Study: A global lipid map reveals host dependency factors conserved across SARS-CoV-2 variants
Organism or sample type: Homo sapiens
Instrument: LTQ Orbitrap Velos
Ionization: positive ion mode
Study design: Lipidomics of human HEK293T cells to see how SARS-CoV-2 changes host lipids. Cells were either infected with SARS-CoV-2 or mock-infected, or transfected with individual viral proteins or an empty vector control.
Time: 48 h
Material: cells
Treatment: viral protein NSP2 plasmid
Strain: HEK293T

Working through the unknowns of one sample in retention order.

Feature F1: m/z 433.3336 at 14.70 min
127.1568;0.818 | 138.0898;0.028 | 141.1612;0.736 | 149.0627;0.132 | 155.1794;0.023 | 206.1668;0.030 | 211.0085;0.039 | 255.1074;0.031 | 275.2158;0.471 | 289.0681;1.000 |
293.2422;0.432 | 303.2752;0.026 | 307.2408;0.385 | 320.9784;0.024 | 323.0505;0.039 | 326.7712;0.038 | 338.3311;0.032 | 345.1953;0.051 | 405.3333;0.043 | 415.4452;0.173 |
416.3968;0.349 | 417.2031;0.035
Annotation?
Composition C27H45O4+; not identified further. This scan alone may not settle the call. Much of the strong signal is not assigned to this ion.

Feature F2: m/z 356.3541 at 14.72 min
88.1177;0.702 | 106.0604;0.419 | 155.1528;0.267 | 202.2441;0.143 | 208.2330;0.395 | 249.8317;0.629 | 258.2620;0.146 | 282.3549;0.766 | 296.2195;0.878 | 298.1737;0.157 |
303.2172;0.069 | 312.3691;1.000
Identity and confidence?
Composition C22H46NO2+; not identified further.

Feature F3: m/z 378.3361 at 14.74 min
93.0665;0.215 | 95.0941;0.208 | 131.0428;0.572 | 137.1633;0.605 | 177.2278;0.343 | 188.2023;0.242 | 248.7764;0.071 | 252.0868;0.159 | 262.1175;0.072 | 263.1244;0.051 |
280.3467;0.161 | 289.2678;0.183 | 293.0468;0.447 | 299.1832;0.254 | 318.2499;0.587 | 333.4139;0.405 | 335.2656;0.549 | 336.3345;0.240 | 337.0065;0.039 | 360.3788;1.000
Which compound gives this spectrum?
Tentative composition C22H45NNaO2+. Another ion of the same compound would help confirm this. Much of the strong signal is not assigned to this ion.

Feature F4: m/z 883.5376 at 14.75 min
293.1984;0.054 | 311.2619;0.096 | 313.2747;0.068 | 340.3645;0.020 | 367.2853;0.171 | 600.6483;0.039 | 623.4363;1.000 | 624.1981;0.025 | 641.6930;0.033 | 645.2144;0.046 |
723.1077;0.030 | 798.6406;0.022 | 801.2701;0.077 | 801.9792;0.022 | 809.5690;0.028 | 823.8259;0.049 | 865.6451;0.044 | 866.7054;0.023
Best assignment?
Composition C47H80O13P+; not identified further. This scan alone may not settle the call.

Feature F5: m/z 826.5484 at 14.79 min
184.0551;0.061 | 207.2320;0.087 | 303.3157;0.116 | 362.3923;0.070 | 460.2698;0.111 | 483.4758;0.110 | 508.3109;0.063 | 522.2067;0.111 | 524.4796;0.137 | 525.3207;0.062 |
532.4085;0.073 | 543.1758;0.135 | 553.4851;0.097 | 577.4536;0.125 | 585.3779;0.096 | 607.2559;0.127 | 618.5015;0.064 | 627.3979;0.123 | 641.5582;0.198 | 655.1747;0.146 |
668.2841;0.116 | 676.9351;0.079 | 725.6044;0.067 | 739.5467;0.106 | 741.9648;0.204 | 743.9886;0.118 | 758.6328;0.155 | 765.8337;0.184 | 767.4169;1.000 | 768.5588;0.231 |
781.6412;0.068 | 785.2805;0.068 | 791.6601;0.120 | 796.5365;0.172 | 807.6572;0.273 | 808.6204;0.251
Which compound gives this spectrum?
Tentative composition C41H81NO13P+. Another ion of the same compound would help confirm this. Much of the strong signal is not assigned to this ion.

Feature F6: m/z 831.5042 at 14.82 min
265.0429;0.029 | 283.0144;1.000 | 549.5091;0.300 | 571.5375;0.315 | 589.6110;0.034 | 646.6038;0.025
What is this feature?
Tentatively the lipid PI 32:1 (C41H77O13P, [M+Na]+).

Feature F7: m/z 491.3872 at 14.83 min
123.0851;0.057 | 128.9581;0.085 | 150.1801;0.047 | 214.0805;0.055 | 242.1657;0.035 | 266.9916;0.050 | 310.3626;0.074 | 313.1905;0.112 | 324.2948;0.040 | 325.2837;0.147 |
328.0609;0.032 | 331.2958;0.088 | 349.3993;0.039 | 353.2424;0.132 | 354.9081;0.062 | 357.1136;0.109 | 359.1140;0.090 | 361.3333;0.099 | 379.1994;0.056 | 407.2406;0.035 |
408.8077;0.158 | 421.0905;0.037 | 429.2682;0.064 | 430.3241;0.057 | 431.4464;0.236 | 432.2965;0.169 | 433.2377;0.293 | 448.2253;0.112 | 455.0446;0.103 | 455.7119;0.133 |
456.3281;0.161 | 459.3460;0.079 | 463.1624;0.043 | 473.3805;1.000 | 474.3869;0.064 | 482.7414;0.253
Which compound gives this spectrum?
Tentative composition C29H51N2O4+. This scan alone may not settle the call.

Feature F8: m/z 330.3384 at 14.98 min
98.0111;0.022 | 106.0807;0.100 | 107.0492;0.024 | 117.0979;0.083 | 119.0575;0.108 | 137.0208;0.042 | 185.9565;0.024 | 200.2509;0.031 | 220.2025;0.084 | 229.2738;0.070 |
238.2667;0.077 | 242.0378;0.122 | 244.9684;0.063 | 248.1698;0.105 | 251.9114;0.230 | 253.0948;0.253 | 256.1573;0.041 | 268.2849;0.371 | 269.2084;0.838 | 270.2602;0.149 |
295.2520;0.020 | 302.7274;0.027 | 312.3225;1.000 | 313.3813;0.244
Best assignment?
Tentative composition C20H44NO2+. Much of the strong signal is not assigned to this ion.

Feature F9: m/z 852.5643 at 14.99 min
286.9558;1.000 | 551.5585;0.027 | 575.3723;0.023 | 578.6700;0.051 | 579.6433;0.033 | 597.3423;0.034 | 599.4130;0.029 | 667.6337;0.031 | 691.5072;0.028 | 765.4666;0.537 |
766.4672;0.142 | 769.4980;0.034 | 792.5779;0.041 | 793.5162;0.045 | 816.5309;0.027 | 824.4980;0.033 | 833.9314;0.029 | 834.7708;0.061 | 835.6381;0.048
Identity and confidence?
Tentative composition C43H83NO13P+. Another ion of the same compound would help confirm this. Much of the strong signal is not assigned to this ion.

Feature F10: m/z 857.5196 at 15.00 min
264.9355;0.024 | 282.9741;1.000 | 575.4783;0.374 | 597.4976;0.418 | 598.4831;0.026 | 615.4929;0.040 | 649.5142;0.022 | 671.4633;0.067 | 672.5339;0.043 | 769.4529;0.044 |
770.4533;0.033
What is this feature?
Probably PI 34:2, C43H79O13P, as [M+Na]+. This scan alone may not settle the call.

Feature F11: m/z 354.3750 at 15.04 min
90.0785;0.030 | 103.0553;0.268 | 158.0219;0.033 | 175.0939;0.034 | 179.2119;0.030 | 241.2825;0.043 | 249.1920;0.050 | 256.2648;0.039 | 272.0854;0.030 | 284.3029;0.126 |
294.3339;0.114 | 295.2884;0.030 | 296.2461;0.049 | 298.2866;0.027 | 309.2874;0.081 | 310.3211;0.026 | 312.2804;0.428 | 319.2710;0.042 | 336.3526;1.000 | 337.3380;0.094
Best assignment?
Tentative composition C23H48NO+. This scan alone may not settle the call. Much of the strong signal is not assigned to this ion.

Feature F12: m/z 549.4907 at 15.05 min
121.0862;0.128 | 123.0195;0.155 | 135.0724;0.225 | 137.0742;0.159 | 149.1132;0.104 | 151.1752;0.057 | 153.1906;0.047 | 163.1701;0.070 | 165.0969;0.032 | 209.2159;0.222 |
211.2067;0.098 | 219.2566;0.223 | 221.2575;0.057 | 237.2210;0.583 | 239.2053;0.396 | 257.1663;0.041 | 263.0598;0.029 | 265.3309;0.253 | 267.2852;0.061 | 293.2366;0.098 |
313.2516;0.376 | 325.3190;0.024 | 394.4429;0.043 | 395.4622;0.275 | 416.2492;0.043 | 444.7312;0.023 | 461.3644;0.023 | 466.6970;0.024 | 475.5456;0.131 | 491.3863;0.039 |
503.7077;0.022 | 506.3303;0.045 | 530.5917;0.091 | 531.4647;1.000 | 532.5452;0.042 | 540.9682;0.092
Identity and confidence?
Composition C35H65O4+; not identified further. This scan alone may not settle the call. Much of the strong signal is not assigned to this ion.

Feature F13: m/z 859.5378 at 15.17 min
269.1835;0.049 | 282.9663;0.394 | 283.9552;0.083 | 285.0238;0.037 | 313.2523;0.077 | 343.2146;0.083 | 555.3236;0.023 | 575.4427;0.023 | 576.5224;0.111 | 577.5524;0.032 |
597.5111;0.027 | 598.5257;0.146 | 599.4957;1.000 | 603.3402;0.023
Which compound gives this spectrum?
Tentative composition C45H80O13P+. This scan alone may not settle the call.

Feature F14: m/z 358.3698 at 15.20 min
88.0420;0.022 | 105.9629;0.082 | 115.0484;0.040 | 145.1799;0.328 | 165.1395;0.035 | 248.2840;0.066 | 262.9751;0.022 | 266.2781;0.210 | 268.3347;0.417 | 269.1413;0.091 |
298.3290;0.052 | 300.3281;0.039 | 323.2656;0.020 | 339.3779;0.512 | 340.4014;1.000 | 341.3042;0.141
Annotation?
Tentative composition C22H48NO2+.

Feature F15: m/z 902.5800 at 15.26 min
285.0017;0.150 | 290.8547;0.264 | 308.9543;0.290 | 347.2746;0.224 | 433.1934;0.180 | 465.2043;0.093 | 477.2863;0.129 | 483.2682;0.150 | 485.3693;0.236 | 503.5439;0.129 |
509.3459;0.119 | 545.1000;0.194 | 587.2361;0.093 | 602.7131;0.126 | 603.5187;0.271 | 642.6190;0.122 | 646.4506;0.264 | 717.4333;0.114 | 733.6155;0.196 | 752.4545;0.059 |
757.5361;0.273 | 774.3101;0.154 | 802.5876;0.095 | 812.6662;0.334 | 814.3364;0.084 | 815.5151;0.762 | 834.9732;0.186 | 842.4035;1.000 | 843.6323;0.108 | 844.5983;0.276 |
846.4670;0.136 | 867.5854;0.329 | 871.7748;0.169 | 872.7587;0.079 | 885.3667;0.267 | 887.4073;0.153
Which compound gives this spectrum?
Tentative composition C47H85NO13P+. This scan alone may not settle the call.

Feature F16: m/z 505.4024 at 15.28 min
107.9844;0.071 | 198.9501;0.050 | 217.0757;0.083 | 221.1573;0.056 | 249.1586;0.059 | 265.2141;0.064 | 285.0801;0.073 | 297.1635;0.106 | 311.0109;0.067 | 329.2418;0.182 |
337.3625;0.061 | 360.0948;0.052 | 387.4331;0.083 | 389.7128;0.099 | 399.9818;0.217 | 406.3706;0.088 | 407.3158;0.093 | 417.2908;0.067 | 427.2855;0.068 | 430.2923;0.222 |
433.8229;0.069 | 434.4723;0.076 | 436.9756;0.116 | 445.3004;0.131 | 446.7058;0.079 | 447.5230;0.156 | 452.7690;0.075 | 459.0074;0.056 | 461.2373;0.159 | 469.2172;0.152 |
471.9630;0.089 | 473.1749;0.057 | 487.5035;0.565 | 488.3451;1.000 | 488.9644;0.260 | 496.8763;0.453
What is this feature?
Tentative composition C30H53N2O4+. This scan alone may not settle the call. Much of the strong signal is not assigned to this ion.
